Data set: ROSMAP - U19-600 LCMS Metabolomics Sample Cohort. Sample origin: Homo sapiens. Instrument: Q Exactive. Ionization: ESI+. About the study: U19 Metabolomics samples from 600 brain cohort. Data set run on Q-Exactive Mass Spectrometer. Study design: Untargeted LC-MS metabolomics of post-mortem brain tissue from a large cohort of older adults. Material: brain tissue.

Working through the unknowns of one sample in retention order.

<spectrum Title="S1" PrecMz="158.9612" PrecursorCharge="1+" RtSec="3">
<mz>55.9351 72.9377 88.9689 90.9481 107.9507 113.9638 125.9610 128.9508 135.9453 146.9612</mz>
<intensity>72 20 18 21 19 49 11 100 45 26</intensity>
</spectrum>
Likely inorganic or metal-containing ion.

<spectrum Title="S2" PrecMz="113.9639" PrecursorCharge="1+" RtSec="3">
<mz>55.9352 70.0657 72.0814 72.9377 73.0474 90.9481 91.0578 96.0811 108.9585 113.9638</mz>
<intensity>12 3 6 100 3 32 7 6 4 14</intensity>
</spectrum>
Probably not a sample metabolite as such: iron adduct ion, FeC2H4NO+.

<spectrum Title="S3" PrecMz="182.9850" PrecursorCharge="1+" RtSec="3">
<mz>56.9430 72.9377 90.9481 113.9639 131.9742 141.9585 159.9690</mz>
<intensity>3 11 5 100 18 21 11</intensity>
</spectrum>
Likely inorganic or metal-containing ion.

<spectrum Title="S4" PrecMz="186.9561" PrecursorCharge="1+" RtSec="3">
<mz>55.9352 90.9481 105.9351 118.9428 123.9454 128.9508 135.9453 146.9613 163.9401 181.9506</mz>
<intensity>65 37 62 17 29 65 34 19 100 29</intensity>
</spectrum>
Likely inorganic or metal-containing ion.

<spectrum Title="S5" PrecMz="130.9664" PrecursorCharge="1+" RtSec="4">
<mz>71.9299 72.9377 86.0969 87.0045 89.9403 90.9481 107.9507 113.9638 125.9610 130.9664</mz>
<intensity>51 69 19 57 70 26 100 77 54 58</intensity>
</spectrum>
Probably not a sample metabolite as such: iron adduct ion, FeC2H5NO2+.

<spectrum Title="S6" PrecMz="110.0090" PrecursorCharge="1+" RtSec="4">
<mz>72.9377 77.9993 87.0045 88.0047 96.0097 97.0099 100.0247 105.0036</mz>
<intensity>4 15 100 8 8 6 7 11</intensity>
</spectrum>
Probably not a sample metabolite as such: magnesium adduct ion, MgC3H4NO2+.

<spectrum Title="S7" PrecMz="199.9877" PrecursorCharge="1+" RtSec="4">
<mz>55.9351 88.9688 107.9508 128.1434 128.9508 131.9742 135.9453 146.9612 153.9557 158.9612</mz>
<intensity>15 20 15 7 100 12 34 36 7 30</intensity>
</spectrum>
Likely inorganic or metal-containing ion.

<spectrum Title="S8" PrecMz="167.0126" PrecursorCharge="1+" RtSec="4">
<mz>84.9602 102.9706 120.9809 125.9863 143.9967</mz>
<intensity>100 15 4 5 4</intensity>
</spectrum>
Likely inorganic or metal-containing ion.

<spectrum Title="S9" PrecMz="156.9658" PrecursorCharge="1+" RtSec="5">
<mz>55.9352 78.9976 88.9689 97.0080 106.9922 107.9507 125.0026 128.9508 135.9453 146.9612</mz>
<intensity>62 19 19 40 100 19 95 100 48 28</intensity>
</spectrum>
Likely inorganic or metal-containing ion.

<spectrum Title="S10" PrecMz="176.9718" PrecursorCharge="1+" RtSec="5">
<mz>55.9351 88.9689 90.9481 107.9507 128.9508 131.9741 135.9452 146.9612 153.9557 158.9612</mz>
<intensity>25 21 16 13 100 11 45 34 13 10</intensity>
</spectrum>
Likely inorganic or metal-containing ion.

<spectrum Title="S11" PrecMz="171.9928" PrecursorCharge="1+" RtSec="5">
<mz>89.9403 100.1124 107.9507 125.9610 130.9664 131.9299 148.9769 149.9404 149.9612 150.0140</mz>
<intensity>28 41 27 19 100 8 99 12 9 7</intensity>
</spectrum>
Likely inorganic or metal-containing ion.

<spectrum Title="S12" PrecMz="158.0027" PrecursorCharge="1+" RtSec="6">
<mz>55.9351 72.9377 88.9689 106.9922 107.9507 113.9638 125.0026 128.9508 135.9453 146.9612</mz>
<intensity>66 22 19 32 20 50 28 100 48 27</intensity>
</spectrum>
Likely inorganic or metal-containing ion.

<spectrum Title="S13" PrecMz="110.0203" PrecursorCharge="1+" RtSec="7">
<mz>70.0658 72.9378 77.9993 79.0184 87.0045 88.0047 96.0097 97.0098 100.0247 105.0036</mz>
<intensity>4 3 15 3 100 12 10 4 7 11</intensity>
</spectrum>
Probably not a sample metabolite as such: magnesium adduct ion, MgC2H4N3O+.

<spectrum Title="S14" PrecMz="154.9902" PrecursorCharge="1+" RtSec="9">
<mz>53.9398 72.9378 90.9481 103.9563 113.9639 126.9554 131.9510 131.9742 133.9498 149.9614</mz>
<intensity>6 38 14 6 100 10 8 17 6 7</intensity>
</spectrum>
Likely inorganic or metal-containing ion.

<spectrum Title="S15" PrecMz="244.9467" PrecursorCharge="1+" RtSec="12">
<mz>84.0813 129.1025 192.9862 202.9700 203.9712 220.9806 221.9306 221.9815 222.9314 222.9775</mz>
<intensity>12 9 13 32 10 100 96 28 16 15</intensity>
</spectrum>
Likely inorganic or metal-containing ion.

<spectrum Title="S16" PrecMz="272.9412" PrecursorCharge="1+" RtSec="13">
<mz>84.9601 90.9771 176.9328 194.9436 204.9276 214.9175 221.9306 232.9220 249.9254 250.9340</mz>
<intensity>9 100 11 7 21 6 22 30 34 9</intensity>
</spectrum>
Likely inorganic or metal-containing ion.

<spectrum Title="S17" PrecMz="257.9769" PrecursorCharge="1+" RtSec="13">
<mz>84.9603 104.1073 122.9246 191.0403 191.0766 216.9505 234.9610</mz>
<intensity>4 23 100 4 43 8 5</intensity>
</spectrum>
Likely inorganic or metal-containing ion. This scan alone may not settle the call.

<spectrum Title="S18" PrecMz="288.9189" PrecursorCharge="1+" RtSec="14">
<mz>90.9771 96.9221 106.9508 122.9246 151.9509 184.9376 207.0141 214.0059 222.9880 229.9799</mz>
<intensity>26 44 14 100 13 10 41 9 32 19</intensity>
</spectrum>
Likely inorganic or metal-containing ion.

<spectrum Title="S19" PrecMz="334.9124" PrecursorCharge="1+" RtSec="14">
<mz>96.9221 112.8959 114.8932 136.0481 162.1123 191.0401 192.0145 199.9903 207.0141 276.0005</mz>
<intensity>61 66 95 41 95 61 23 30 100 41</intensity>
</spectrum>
Likely inorganic or metal-containing ion. This scan alone may not settle the call.

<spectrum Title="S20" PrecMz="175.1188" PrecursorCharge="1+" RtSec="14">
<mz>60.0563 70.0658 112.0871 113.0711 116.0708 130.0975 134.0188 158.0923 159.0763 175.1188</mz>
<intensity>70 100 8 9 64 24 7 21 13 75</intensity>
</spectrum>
Tentatively Arginine, NC(N)=NCCCC(N)C(=O)O (C6H14N4O2, [M+H]+). Likely class: Carboxylic acids and derivatives.
Fragment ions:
  70.0658 = C4H8N+ (loss of C2H7N3O2)
  112.0871 = C5H10N3+ (loss of CH5NO2)
  113.0711 = C5H9N2O+ (loss of CH6N2O)
  116.0708 = C5H10NO2+ (loss of CH5N3)
  130.0975 = C5H12N3O+ (loss of CH3NO)
  158.0923 = C6H12N3O2+ (loss of NH3)
  175.1188 = precursor
Ranked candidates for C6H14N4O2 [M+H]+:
  Arginine, NC(N)=NCCCC(N)C(=O)O, p=69%
  other, p=31%

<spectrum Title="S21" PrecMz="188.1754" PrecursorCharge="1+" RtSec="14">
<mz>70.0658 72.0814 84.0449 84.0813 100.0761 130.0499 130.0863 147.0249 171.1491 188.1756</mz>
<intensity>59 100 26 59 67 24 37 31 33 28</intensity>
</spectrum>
Likely N1-Acetylspermidine, CC(=O)NCCCNCCCCN (C9H21N3O, [M+H]+). Likely class: Carboximidic acids and derivatives.
Fragment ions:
  70.0658 = C4H8N+ (loss of C5H14N2O)
  72.0814 = C4H10N+ (loss of C5H12N2O)
  84.0449 = C4H6NO+ (loss of C5H16N2)
  84.0813 = C5H10N+ (loss of C4H12N2O)
  100.0761 = C5H10NO+ (loss of C4H12N2)
  171.1491 = C9H19N2O+ (loss of NH3)
  188.1756 = precursor
Ranked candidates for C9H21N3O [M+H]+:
  N1-Acetylspermidine, CC(=O)NCCCNCCCCN, p=75%
  N8-Acetylspermidine, CC(=O)NCCCCNCCCN, p=3%
  other, p=22%

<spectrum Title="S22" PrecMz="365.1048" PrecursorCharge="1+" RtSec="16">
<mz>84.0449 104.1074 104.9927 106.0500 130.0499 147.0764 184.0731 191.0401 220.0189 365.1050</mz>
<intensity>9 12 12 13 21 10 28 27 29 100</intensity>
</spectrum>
Low-mass fragments fit 147.0764 C5H11N2O3+, 130.0499 C5H8NO3+, 106.0500 C3H8NO3+, 104.1074 C5H14NO+, 84.0449 C4H6NO+. Often a marker: 104.1074 (choline), 84.0449 (glutamate or glutamine fragment); isomers are possible. Formula: undetermined. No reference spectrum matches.

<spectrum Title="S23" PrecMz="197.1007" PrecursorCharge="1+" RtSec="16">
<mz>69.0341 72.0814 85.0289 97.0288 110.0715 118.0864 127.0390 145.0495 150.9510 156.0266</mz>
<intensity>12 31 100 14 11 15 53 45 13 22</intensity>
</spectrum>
Low-mass fragments fit 118.0864 C5H12NO2+, 72.0814 C4H10N+. Formula: undetermined. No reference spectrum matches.

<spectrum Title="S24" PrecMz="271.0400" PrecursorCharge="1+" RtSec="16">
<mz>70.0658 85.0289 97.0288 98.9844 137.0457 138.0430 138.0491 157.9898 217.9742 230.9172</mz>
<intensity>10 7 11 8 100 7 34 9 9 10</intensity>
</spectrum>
Low-mass fragments fit 97.0288 C5H5O2+, 85.0289 C4H5O2+. Formula: undetermined. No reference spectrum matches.

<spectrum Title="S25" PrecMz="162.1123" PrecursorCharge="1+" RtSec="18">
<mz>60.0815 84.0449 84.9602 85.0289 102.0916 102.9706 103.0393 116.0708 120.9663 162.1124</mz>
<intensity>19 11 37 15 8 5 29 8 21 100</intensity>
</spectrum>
The ion is C7H16NO3+.
Fragment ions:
  60.0815 = C3H10N+ (loss of C4H6O3)
  84.0449 = C4H6NO+ (loss of C3H10O2)
  85.0289 = C4H5O2+ (loss of C3H11NO)
  102.0916 = C5H12NO+ (loss of C2H4O2)
  103.0393 = C4H7O3+ (loss of C3H9N)
  116.0708 = C5H10NO2+ (loss of C2H6O)
  162.1124 = precursor

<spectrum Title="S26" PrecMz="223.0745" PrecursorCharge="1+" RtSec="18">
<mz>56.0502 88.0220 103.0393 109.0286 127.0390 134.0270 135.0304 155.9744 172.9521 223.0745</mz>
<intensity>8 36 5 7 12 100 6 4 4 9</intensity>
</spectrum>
Likely Cystathionine, NC(CCSCC(N)C(=O)O)C(=O)O (C7H14N2O4S, [M+H]+). Likely class: Carboxylic acids and derivatives.
Fragment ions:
  56.0502 = C3H6N+ (loss of C4H9NO4S)
  88.0220 = C3H6NS+ (loss of C4H9NO4)
  103.0393 = C4H7O3+ (loss of C3H8N2OS)
  109.0286 = C6H5O2+ (loss of CH10N2O2S)
  127.0390 = C6H7O3+ (loss of CH8N2OS)
  134.0270 = C4H8NO2S+ (loss of C3H7NO2)
  223.0745 = precursor
Ranked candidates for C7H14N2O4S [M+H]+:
  Cystathionine, NC(CCSCC(N)C(=O)O)C(=O)O, p=83%
  other, p=17%

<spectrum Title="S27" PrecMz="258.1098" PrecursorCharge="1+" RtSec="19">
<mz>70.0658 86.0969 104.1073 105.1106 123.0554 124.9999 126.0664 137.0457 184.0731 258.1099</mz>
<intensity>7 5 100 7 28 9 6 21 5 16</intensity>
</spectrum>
Best ion formula, uncertain: C8H21NO6P+.
Fragment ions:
  70.0658 = C4H8N+ (loss of C4H13O6P)
  86.0969 = C5H12N+ (loss of C3H9O6P)
  104.1073 = C5H14NO+ (loss of C3H7O5P)
  124.9999 = C2H6O4P+ (loss of C6H15NO2)
  184.0731 = C5H15NO4P+ (loss of C3H6O2)
  258.1099 = precursor

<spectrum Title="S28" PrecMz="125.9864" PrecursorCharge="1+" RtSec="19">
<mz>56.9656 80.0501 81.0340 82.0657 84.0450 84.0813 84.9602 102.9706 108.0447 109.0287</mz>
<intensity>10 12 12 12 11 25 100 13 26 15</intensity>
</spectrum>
Probably not a sample metabolite as such: calcium adduct ion, CaC3H4NO2+.

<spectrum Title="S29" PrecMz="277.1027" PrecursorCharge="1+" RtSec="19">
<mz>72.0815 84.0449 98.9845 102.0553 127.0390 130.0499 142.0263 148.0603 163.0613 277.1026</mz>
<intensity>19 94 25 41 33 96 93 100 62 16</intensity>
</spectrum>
Tentatively .gamma.-Glutamyl-L-glutamic Acid, NC(CCC(=O)NC(CCC(=O)O)C(=O)O)C(=O)O (C10H16N2O7, [M+H]+). Likely class: Carboxylic acids and derivatives.
Fragment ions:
  72.0815 = C4H10N+
  84.0449 = C4H6NO+ (loss of C6H11NO6)
  102.0553 = C4H8NO2+ (loss of C6H9NO5)
  127.0390 = C6H7O3+ (loss of C4H10N2O4)
  130.0499 = C5H8NO3+ (loss of C5H9NO4)
  142.0263 = C6H6O4+•
  148.0603 = C5H10NO4+ (loss of C5H7NO3)
  163.0613 = C6H11O5+ (loss of C4H6N2O2)
  277.1026 = precursor
Ranked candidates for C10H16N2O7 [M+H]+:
  .gamma.-Glutamyl-L-glutamic Acid, NC(CCC(=O)NC(CCC(=O)O)C(=O)O)C(=O)O, p=59%
  Glu-glu, NC(CCC(=O)O)C(=O)NC(CCC(=O)O)C(=O)O, p=11%
  2-[(4-amino-1-carboxy-4-oxobutyl)amino]pentanedioic acid, NC(=O)CCC(NC(CCC(=O)O)C(=O)O)C(=O)O, p=3%
  other, p=27%

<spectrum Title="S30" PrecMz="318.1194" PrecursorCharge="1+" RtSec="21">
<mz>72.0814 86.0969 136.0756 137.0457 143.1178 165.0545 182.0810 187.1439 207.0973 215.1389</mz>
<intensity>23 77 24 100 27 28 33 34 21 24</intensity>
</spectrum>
Low-mass fragments fit 143.1178 C7H15N2O+, 137.0457 C5H5N4O+, 136.0756 C8H10NO+, 86.0969 C5H12N+, 72.0814 C4H10N+. Often a marker: 136.0756 (tyrosine immonium), 86.0969 (leucine or isoleucine immonium); isomers are possible. Formula: undetermined. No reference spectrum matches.

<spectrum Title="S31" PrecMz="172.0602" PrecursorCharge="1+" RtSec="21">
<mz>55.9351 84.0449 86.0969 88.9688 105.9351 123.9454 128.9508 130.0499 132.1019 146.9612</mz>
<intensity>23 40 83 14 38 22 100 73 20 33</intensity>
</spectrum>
The ion is C7H10NO4+. Another ion of the same compound would help confirm this. Much of the strong signal is not assigned to this ion.

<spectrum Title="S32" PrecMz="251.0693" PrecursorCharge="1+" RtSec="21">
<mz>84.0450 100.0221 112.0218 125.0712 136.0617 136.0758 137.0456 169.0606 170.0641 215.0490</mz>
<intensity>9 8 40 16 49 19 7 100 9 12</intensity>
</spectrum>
Likely formula C8H14N2O5S ([M+H]+, ion C8H15N2O5S+). Likely class: Carboxylic acids and derivatives. This scan alone may not settle the call.
Fragment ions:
  84.0450 = C4H6NO+ (loss of C4H9NO4S)
  100.0221 = C4H6NS+ (loss of C4H9NO5)
  112.0218 = C5H6NS+ (loss of C3H9NO5)
  125.0712 = C6H9N2O+ (loss of C2H6O4S)
  136.0758 = C8H10NO+ (loss of H5NO4S)
  137.0456 = C4H9O5+ (loss of C4H6N2S)
  169.0606 = C7H9N2O3+ (loss of CH6O2S)
  215.0490 = C8H11N2O3S+ (loss of 2 H2O)

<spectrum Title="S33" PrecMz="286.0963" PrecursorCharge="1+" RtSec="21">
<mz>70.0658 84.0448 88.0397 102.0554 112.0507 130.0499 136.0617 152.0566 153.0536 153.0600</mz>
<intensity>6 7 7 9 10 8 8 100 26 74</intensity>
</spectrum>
Low-mass fragments fit 136.0617 C5H6N5+, 130.0499 C5H8NO3+, 112.0507 C4H6N3O+, 102.0554 C4H8NO2+, 88.0397 C3H6NO2+, 84.0448 C4H6NO+. Formula: undetermined. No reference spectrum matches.

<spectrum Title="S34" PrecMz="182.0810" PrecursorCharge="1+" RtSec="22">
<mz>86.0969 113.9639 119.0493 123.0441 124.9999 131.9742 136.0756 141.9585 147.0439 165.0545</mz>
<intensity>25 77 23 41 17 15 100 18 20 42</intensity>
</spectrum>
Likely Tyrosine, NC(Cc1ccc(O)cc1)C(=O)O (C9H11NO3, [M+H]+).
Fragment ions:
  119.0493 = C8H7O+ (loss of CH5NO2)
  123.0441 = C7H7O2+ (loss of C2H5NO)
  136.0756 = C8H10NO+ tyrosine immonium
  147.0439 = C9H7O2+ (loss of H2O + NH3)
  165.0545 = C9H9O3+ (loss of NH3)
Ranked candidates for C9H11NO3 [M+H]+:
  Tyrosine, NC(Cc1ccc(O)cc1)C(=O)O, p=70%
  other, p=30%
